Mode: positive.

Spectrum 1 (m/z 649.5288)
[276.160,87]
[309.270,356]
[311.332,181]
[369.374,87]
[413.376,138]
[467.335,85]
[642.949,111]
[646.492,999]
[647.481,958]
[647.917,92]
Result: Best ion formula, uncertain: C36H73O9+. This ion alone may not settle the call. Some main peaks are unassigned, so the spectrum may be mixed. Eluted at 34.1 min.

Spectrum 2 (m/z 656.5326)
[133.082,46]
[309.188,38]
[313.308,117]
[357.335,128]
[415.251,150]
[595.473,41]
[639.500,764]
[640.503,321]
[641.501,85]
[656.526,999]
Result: Best ion formula, uncertain: C34H74NO10+. Likely class: Organooxygen compounds. Confidence 0.83. Eluted at 32.8 min.
Fragment ions: 656.526 precursor | 639.500 C34H71O10+ | 595.473 C32H67O9+ | 415.251 C18H39O10+ | 357.335 C22H45O3+ | 313.308 C20H41O2+ | 309.188 C14H29O7+

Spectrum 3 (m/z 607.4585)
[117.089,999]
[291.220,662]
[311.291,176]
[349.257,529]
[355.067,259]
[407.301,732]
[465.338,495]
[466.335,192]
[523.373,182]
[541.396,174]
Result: Reads as siloxane background ion. This scan alone may not settle the call. Confidence 0.92. Eluted at 30.9 min.

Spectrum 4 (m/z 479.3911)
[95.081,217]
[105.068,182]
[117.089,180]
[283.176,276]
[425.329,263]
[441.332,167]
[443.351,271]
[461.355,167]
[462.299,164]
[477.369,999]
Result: Best ion formula, uncertain: C26H55O7+. This ion alone may not settle the call. Some main peaks are unassigned, so the spectrum may be mixed. Eluted at 30.5 min.

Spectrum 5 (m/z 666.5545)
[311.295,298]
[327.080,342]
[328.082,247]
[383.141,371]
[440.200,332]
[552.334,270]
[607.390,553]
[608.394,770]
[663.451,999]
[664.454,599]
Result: Best ion formula, uncertain: C36H76NO9+. This scan alone may not settle the call. Some main peaks are unassigned, so the spectrum may be mixed. Eluted at 34.0 min.

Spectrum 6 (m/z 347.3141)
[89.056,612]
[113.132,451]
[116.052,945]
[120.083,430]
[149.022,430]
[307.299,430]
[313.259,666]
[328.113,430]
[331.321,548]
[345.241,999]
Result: Best ion formula, uncertain: C20H43O4+. This ion alone may not settle the call. Some main peaks are unassigned, so the spectrum may be mixed. Eluted at 30.7 min.

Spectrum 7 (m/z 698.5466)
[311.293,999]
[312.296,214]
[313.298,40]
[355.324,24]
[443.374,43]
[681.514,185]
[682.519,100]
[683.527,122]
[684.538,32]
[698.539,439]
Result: Tentatively CCCCCCCCCCCCCCCCCC(=O)OCCOCCOCCOCCOCCOCCOCCOCCOCCO or a related isomer (C36H72O11, [M+NH4]+). Likely class: Fatty Acyls. Confidence 0.68. Eluted at 33.2 min.
Fragment ions: 698.539 precursor | 681.514 C36H73O11+ | 311.293 C20H39O2+
Candidates for C36H72O11 [M+NH4]+, with the chance of each: CCCCCCCCCCCCCCCCCC(=O)OCCOCCOCCOCCOCCOCCOCCOCCOCCO: 68% | none of these: 32%

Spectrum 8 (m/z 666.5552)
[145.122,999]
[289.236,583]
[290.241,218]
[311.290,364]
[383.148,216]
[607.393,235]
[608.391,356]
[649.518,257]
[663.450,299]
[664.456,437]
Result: C36H76NO9+; most likely C36H72O9 as [M+NH4]+. No structure assigned. This scan alone may not settle the call. Confidence 0.78. Eluted at 34.1 min.
Fragment ions: 649.518 C36H73O9+ | 311.290 C20H39O2+ | 289.236 C16H33O4+ | 145.122 C8H17O2+
Candidates for C36H72O9 [M+NH4]+, with the chance of each: 1,6,11,16,21,26,31,36,41-nonaoxacyclopentatetracontane, C1CCOCCCCOCCCCOCCCCOCCCCOCCCCOCCCCOCCCCOCCCCOC1: 34% | none of these: 66%

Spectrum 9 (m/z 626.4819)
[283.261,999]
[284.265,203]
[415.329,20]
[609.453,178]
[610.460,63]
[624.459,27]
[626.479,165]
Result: [M+NH4]+ of C32H64O10; probably CCCCCCCCCCCCCCCC(=O)OCCOCCOCCOCCOCCOCCOCCOCCO or a near isomer. Confidence 0.73. Eluted at 31.2 min.
Fragment ions: 626.479 precursor | 609.453 C32H65O10+ | 283.261 C18H35O2+
Candidates for C32H64O10 [M+NH4]+, with the chance of each: CCCCCCCCCCCCCCCC(=O)OCCOCCOCCOCCOCCOCCOCCOCCO: 73% | none of these: 27%

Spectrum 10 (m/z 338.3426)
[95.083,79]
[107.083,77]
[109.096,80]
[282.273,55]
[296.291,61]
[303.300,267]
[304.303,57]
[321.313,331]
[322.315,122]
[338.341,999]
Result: C22H44NO+; most likely C22H43NO as [M+H]+. No structure assigned. Confidence 0.82. Eluted at 34.1 min.
Fragment ions: 338.341 precursor | 321.313 C22H41O+ | 303.300 C22H39+ | 296.291 C19H38NO+ | 107.083 C8H11+

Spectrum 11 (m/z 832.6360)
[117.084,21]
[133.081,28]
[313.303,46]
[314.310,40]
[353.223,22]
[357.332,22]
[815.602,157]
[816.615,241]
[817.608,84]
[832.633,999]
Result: C42H90NO14+; most likely C42H86O14 as [M+NH4]+. No structure assigned. Eluted at 32.6 min.

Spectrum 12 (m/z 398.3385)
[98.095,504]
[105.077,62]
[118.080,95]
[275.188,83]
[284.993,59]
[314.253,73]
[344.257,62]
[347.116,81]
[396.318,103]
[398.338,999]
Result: Best ion formula, uncertain: C27H44NO+. This scan alone may not settle the call. Eluted at 40.9 min.

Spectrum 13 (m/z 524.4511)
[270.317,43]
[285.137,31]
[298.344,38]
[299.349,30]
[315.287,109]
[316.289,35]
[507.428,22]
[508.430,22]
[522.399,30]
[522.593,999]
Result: Best ion formula, uncertain: C28H62NO7+. Some main peaks are unassigned, so the spectrum may be mixed. Eluted at 32.1 min.

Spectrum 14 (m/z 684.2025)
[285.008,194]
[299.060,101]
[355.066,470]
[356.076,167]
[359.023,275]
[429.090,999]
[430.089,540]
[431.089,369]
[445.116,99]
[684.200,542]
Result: Reads as siloxane background ion. This scan alone may not settle the call. Confidence 0.90. Eluted at 40.3 min.

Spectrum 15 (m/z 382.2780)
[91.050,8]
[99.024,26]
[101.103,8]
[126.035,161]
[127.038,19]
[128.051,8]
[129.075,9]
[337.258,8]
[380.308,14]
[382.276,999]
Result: Best ion formula, uncertain: C22H40NO2S+. This scan alone may not settle the call. Confidence 0.73. Eluted at 34.7 min.
Fragment ions: 382.276 precursor | 337.258 C21H37OS+ | 128.051 C6H10NS+ | 126.035 C6H8NS+
Candidates for C22H39NO2S [M+H]+, with the chance of each: CCCCCCCCCCCCCCCC(=O)OCCc1scnc1C (in silico): 15% | none of these: 85%

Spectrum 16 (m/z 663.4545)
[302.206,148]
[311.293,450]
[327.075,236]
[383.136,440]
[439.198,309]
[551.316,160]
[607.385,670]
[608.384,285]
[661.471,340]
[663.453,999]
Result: C42H64O4P+; most likely C42H63O4P as [M+H]+. No structure assigned. Likely class: Organic phosphoric acids and derivatives. Confidence 0.77. Eluted at 33.7 min.
Fragment ions: 663.453 precursor | 607.385 C38H56O4P+ | 439.198 C26H32O4P+ | 383.136 C22H24O4P+
Candidates for C42H63O4P [M+H]+, with the chance of each: Tris(2,4-di-tert-butylphenyl)phosphate, CC(C)(C)c1ccc(OP(=O)(Oc2ccc(C(C)(C)C)cc2C(C)(C)C)Oc2ccc(C(C)(C)C)cc2C(C)(C)C)c(C(C)(C)C)c1: 22% | tris[3,5-di(butan-2-yl)phenyl] phosphate, CCC(C)c1cc(OP(=O)(Oc2cc(C(C)CC)cc(C(C)CC)c2)Oc2cc(C(C)CC)cc(C(C)CC)c2)cc(C(C)CC)c1: 3% | none of these: 75%

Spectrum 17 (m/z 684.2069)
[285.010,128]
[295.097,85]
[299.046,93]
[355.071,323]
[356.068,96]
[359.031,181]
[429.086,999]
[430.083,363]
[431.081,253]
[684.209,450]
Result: Reads as siloxane background ion. This scan alone may not settle the call. Confidence 0.93. Eluted at 40.1 min.

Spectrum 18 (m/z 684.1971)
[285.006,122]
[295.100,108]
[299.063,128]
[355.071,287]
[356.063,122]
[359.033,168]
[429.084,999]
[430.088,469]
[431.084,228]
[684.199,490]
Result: Reads as siloxane background ion. This scan alone may not settle the call. Confidence 0.88. Eluted at 40.3 min.

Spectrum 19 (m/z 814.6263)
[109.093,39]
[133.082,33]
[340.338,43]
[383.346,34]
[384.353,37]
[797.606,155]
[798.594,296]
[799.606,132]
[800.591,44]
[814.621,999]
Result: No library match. No confident formula. Eluted at 32.8 min.

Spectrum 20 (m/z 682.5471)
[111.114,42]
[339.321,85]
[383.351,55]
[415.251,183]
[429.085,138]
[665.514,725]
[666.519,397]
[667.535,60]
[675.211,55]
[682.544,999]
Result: Best ion formula, uncertain: C36H76NO10+. Confidence 0.84. Eluted at 33.0 min.
Fragment ions: 666.519 C35H72NO10+ | 665.514 C36H73O10+ | 415.251 C18H39O10+ | 339.321 C22H43O2+ | 111.114 C8H15+

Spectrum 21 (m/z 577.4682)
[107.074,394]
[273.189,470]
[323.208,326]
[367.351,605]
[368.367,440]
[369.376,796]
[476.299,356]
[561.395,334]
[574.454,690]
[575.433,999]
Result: Composition C32H65O8+; not identified further. This ion alone may not settle the call. Some main peaks are unassigned, so the spectrum may be mixed. Eluted at 31.8 min.

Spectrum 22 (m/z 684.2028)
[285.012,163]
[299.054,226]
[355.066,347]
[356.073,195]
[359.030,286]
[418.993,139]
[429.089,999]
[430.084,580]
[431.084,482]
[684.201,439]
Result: Reads as siloxane background ion. Confidence 0.95. Eluted at 40.2 min.

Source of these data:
Species: Streptomyces fradiae
MS platform: micrOTOF-Q II
Sample metadata: material: bacterial culture extract; method: C18 reverse phase, ESI positive, micrOTOF-Q II; extract: ethyl acetate; insecticidal activity class: A; medium: A1 liquid medium
Data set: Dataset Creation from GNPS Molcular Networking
